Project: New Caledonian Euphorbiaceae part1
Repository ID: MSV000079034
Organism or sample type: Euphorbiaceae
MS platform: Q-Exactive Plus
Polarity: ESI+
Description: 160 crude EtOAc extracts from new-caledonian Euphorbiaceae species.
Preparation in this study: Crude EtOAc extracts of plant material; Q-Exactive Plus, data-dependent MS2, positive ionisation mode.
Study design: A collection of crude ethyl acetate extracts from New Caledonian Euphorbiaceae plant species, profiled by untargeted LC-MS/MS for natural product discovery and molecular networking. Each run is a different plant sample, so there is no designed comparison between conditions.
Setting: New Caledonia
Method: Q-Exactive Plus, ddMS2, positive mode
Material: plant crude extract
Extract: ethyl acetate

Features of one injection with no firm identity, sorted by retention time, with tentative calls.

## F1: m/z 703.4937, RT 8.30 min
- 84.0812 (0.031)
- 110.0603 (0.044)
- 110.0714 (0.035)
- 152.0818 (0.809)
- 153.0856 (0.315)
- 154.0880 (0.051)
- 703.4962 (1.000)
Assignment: By mass alone: 152.0818 C7H10N3O+, 110.0603 C6H8NO+.

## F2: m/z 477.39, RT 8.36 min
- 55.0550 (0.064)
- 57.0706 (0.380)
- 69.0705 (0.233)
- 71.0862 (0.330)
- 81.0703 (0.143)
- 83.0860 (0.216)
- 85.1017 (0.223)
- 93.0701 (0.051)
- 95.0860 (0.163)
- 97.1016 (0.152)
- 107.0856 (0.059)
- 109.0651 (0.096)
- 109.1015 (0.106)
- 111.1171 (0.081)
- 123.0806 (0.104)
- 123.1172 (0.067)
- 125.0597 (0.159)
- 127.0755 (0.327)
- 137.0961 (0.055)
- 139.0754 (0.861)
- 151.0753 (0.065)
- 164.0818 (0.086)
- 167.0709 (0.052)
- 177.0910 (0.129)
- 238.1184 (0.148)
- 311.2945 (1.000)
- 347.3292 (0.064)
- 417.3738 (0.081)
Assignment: By mass alone: 167.0709 C9H11O3+, 137.0961 C9H13O+, 127.0755 C7H11O2+, 125.0597 C7H9O2+, 123.1172 C9H15+, 123.0806 C8H11O+, 111.1171 C8H15+, 109.1015 C8H13+, 109.0651 C7H9O+, 107.0856 C8H11+, 97.1016 C7H13+, 95.0860 C7H11+, 93.0701 C7H9+, 85.1017 C6H13+, 83.0860 C6H11+, 81.0703 C6H9+, 71.0862 C5H11+, 69.0705 C5H9+, 57.0706 C4H9+, 55.0550 C4H7+.

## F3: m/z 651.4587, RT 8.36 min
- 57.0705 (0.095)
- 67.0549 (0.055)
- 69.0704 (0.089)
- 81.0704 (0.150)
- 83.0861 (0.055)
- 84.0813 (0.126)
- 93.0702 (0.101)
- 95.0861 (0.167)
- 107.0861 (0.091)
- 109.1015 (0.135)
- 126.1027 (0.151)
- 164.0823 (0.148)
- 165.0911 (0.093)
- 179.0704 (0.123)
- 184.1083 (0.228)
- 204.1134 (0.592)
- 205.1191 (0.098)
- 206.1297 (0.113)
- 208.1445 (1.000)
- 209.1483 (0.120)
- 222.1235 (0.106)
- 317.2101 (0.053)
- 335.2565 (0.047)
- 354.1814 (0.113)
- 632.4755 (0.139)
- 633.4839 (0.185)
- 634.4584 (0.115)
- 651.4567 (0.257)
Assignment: By mass alone: 109.1015 C8H13+, 107.0861 C8H11+, 95.0861 C7H11+, 93.0702 C7H9+, 84.0813 C5H10N+, 83.0861 C6H11+, 81.0704 C6H9+, 69.0704 C5H9+, 67.0549 C5H7+, 57.0705 C4H9+.
